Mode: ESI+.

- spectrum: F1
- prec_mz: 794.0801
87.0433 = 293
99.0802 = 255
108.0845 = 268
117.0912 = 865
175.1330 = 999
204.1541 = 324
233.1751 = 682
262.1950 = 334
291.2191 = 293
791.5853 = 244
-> By mass alone: 117.0912 C6H13O2+, 99.0802 C6H11O+, 87.0433 C4H7O2+. No confident formula. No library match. Elutes at 8.4 min.

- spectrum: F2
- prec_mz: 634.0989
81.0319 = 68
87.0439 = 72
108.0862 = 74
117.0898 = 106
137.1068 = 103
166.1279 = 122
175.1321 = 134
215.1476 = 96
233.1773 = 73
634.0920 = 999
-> By mass alone: 137.1068 C8H13N2+, 87.0439 C4H7O2+. No confident formula. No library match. Elutes at 8.6 min.

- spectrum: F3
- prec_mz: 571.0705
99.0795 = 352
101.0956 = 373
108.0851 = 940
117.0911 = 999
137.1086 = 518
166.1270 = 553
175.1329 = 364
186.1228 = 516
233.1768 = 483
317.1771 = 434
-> By mass alone: 117.0911 C6H13O2+. No confident formula. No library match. Elutes at 8.6 min.

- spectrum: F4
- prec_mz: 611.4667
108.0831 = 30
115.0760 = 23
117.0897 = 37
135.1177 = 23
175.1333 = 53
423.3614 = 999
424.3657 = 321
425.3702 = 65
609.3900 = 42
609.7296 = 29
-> Tentative composition C39H63O5+. This scan alone may not settle the call. Elutes at 8.5 min.
Peaks:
  m/z 175.1333 C9H19O3+
  m/z 423.3614 C30H47O+

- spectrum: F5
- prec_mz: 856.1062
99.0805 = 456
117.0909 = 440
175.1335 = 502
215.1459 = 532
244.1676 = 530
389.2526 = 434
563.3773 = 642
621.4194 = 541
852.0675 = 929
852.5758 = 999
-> By mass alone: 117.0909 C6H13O2+, 99.0805 C6H11O+. No confident formula. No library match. Elutes at 8.5 min.

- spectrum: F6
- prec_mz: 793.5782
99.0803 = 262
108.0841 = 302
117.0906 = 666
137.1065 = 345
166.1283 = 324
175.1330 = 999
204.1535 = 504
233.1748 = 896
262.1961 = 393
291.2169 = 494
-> By mass alone: 137.1065 C8H13N2+, 117.0906 C6H13O2+, 99.0803 C6H11O+. No confident formula. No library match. Elutes at 8.5 min.

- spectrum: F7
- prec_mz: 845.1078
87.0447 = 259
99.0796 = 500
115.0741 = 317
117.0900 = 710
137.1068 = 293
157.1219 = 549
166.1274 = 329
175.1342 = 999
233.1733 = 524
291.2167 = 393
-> By mass alone: 157.1219 C9H17O2+, 137.1068 C8H13N2+. No confident formula. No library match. Elutes at 8.6 min.

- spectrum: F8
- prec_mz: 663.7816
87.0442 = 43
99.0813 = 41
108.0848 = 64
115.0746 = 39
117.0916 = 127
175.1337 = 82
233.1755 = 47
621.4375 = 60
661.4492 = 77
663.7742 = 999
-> By mass alone: 87.0442 C4H7O2+. No confident formula. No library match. Elutes at 8.6 min.

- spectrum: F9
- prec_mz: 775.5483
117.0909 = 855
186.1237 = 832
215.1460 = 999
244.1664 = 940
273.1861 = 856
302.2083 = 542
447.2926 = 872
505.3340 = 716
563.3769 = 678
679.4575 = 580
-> By mass alone: 117.0909 C6H13O2+. No confident formula. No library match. Elutes at 8.3 min.

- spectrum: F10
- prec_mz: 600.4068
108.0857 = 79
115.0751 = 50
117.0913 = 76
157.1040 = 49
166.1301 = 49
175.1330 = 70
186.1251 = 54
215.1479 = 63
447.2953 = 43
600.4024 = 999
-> By mass alone: 117.0913 C6H13O2+, 115.0751 C6H11O2+. No confident formula. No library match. Elutes at 8.5 min.

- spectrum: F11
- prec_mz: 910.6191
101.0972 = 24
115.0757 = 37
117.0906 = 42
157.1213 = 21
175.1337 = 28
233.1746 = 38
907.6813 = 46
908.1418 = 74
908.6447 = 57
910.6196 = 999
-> By mass alone: 117.0906 C6H13O2+, 115.0757 C6H11O2+. No confident formula. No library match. Elutes at 8.5 min.

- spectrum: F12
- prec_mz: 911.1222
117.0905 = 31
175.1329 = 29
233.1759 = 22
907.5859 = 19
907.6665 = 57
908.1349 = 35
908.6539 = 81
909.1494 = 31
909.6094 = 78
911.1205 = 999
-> No confident formula. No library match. Elutes at 8.5 min.

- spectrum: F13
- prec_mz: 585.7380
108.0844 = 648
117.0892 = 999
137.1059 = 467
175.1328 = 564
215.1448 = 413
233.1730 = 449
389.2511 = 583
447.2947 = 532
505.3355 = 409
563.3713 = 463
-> No confident formula. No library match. Elutes at 8.6 min.

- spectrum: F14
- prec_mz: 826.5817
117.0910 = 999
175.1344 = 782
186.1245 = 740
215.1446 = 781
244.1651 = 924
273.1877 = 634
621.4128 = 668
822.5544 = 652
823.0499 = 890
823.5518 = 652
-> By mass alone: 117.0910 C6H13O2+. No confident formula. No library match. Elutes at 8.4 min.

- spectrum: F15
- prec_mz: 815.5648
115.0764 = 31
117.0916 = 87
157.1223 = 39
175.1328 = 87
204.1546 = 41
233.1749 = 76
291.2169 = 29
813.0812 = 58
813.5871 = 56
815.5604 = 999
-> By mass alone: 157.1223 C9H17O2+. No confident formula. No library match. Elutes at 8.4 min.

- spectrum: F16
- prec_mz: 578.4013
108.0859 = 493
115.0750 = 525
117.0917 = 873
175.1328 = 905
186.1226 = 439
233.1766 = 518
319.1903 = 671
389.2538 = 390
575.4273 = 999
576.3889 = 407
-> By mass alone: 115.0750 C6H11O2+. No confident formula. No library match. Elutes at 8.6 min.

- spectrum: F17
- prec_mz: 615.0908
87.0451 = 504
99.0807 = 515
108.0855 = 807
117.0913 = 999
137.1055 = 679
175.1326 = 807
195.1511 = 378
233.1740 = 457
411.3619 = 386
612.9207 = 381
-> By mass alone: 117.0913 C6H13O2+, 99.0807 C6H11O+. No confident formula. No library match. Elutes at 8.5 min.

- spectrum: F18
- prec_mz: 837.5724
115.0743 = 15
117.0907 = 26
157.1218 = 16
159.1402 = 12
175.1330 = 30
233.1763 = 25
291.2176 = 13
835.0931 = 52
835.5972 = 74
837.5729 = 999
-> By mass alone: 117.0907 C6H13O2+. No confident formula. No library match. Elutes at 8.4 min.

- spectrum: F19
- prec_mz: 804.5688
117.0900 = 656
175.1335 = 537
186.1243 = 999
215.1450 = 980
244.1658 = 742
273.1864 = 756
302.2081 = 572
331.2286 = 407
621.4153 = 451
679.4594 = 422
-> No confident formula. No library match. Elutes at 8.5 min.

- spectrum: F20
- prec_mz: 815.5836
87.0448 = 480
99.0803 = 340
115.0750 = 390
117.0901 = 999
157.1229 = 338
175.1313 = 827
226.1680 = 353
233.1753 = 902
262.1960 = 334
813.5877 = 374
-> By mass alone: 115.0750 C6H11O2+, 99.0803 C6H11O+. No confident formula. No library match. Elutes at 8.4 min.

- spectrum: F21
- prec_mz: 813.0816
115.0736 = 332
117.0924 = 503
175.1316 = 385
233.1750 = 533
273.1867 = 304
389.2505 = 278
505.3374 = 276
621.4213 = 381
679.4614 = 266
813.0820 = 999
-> No confident formula. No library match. Elutes at 8.5 min.

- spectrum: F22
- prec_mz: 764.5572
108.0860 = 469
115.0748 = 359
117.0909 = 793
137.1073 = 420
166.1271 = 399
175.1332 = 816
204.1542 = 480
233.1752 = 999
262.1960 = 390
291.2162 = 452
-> Tentative composition C44H79NO7P+. This scan alone may not settle the call. Elutes at 8.4 min.

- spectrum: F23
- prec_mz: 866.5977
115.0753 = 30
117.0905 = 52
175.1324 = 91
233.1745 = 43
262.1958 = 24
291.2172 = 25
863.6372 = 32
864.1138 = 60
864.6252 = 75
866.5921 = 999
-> By mass alone: 115.0753 C6H11O2+. No confident formula. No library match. Elutes at 8.5 min.

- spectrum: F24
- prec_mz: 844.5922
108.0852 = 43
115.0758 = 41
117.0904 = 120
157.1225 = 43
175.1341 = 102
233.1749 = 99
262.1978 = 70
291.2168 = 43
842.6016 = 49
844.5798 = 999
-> By mass alone: 157.1225 C9H17O2+, 115.0758 C6H11O2+. No confident formula. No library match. Elutes at 8.6 min.

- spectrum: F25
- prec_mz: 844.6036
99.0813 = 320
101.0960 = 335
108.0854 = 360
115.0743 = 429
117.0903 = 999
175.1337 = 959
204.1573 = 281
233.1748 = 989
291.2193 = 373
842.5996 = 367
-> By mass alone: 101.0960 C6H13O+. No confident formula. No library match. Elutes at 8.6 min.

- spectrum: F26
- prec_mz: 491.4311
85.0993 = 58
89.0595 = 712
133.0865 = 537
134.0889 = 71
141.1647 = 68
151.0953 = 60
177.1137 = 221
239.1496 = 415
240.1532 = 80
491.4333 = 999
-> By mass alone: 89.0595 C4H9O2+. Commonly read as 89.0595 (polyethylene glycol unit), though other structures fit. No confident formula. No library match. Elutes at 8.4 min.

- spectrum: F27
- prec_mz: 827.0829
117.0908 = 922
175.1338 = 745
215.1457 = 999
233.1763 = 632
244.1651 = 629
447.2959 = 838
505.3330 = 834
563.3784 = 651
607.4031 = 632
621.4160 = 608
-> By mass alone: 117.0908 C6H13O2+. No confident formula. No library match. Elutes at 8.4 min.

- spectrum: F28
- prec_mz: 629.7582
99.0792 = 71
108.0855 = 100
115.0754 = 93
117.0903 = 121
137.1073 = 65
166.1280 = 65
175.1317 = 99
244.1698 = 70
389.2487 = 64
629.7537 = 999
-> By mass alone: 137.1073 C8H13N2+, 115.0754 C6H11O2+. No confident formula. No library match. Elutes at 8.5 min.

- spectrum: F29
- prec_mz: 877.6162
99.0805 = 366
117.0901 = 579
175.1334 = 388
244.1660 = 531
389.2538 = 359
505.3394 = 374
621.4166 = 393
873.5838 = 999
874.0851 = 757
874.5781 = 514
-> By mass alone: 99.0805 C6H11O+. No confident formula. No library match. Elutes at 8.5 min.

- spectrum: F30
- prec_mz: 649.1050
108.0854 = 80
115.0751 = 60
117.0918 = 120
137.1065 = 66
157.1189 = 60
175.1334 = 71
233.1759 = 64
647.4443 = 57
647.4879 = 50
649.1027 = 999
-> By mass alone: 137.1065 C8H13N2+, 115.0751 C6H11O2+. No confident formula. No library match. Elutes at 8.6 min.

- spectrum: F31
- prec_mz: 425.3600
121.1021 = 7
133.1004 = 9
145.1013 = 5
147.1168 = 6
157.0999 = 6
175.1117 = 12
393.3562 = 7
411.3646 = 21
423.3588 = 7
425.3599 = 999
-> Composition C24H50NaO4+; not identified further. Another ion of the same compound would help confirm this. Elutes at 8.4 min.

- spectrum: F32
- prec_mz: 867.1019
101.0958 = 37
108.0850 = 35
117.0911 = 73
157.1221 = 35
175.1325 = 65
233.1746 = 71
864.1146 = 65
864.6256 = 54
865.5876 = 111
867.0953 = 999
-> By mass alone: 157.1221 C9H17O2+, 117.0911 C6H13O2+, 101.0958 C6H13O+. No confident formula. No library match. Elutes at 8.5 min.

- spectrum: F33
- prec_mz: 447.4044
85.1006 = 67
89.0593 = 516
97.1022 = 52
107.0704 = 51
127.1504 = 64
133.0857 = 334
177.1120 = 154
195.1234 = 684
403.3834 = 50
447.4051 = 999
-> Likely formula C26H54O5 ([M+H]+, ion C26H55O5+). Elutes at 8.4 min.
Candidates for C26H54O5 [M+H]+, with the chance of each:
  2-[2-[2-(2-octadecoxyethoxy)ethoxy]ethoxy]ethanol, CCCCCCCCCCCCCCCCCCOCCOCCOCCOCCO, p=0.49
  something else, p=0.51
Peaks:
  m/z 85.1006 C6H13+
  m/z 107.0704 C4H11O3+
  m/z 447.4051 C26H55O5+ precursor

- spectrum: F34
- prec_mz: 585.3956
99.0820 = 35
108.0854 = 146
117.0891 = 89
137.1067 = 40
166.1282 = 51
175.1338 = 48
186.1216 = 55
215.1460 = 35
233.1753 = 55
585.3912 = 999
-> By mass alone: 137.1067 C8H13N2+. No confident formula. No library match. Elutes at 8.6 min.
